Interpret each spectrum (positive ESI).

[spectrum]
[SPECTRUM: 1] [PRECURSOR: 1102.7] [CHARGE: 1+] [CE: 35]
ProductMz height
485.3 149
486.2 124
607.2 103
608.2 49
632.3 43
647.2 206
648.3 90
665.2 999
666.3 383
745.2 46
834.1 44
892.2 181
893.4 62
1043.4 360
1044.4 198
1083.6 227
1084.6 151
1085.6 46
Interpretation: Tentatively Aureobasidin A, CCC(C)C1NC(=O)C2CCCN2C(=O)C(Cc2ccccc2)N(C)C(=O)C(Cc2ccccc2)NC(=O)C(C(C)C)N(C)C(=O)C(C(C)CC)OC(=O)C(C(C)(C)O)N(C)C(=O)C(CC(C)C)NC(=O)C(C(C)C)N(C)C1=O or a related isomer (C60H92N8O11, [M+H]+). The selected precursor is its M+1 isotope peak. (p = 0.52). It comes off at 33.7 min.

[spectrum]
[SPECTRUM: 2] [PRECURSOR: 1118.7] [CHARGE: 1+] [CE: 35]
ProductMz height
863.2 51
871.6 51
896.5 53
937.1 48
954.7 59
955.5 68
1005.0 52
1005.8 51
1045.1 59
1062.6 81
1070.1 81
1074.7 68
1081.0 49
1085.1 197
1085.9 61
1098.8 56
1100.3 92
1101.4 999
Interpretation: Tentative composition C60H96N9O11+. This ion alone may not settle the call. It comes off at 32.4 min.

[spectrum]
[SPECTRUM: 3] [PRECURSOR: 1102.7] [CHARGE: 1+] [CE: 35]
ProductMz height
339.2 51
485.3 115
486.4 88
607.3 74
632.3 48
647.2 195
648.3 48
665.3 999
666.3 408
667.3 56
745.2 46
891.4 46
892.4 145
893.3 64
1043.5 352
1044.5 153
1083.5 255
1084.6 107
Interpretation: Tentatively Aureobasidin A, CCC(C)C1NC(=O)C2CCCN2C(=O)C(Cc2ccccc2)N(C)C(=O)C(Cc2ccccc2)NC(=O)C(C(C)C)N(C)C(=O)C(C(C)CC)OC(=O)C(C(C)(C)O)N(C)C(=O)C(CC(C)C)NC(=O)C(C(C)C)N(C)C1=O or a related isomer (C60H92N8O11, [M+H]+). The selected precursor is its M+1 isotope peak. (p = 0.52). It comes off at 45.1 min.

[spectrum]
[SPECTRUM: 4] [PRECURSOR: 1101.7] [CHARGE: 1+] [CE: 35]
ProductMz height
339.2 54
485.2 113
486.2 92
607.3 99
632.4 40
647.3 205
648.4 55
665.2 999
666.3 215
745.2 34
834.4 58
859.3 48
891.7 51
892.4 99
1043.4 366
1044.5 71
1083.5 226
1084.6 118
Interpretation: Tentatively Aureobasidin A, CCC(C)C1NC(=O)C2CCCN2C(=O)C(Cc2ccccc2)N(C)C(=O)C(Cc2ccccc2)NC(=O)C(C(C)C)N(C)C(=O)C(C(C)CC)OC(=O)C(C(C)(C)O)N(C)C(=O)C(CC(C)C)NC(=O)C(C(C)C)N(C)C1=O or a related isomer (C60H92N8O11, [M+H]+). A better scan would help confirm this. (p = 0.53). It comes off at 47.8 min.
Ranked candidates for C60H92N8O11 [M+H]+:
  53% Aureobasidin A, CCC(C)C1NC(=O)C2CCCN2C(=O)C(Cc2ccccc2)N(C)C(=O)C(Cc2ccccc2)NC(=O)C(C(C)C)N(C)C(=O)C(C(C)CC)OC(=O)C(C(C)(C)O)N(C)C(=O)C(CC(C)C)NC(=O)C(C(C)C)N(C)C1=O
  7% CCC(C)C1OC(=O)C(C(C)(C)O)N(C)C(=O)C(CC(C)C)NC(=O)C(C(C)C)N(C)C(=O)C(CC(C)C)NC(=O)C2CCCN2C(=O)C(Cc2ccccc2)N(C)C(=O)C(Cc2ccccc2)NC(=O)C(C(C)C)N(C)C1=O
  40% not listed

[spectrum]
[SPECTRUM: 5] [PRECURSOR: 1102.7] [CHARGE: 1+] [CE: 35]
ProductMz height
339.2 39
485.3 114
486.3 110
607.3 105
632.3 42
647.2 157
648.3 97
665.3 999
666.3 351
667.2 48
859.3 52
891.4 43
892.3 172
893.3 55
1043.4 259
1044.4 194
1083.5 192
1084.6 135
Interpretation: Tentatively Aureobasidin A, CCC(C)C1NC(=O)C2CCCN2C(=O)C(Cc2ccccc2)N(C)C(=O)C(Cc2ccccc2)NC(=O)C(C(C)C)N(C)C(=O)C(C(C)CC)OC(=O)C(C(C)(C)O)N(C)C(=O)C(CC(C)C)NC(=O)C(C(C)C)N(C)C1=O or a related isomer (C60H92N8O11, [M+H]+). The selected precursor is its M+1 isotope peak. (p = 0.52). It comes off at 32.5 min.

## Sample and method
Listed for the study as a whole: Arabidopsis thaliana, blank sample
Mass spectrometer: LTQ-FT (Thermo Fisher Scientific)
Run details: ecotype: Col-0; genotype: wild-type; organism: Arabidopsis thaliana; tissue: leaf
Title: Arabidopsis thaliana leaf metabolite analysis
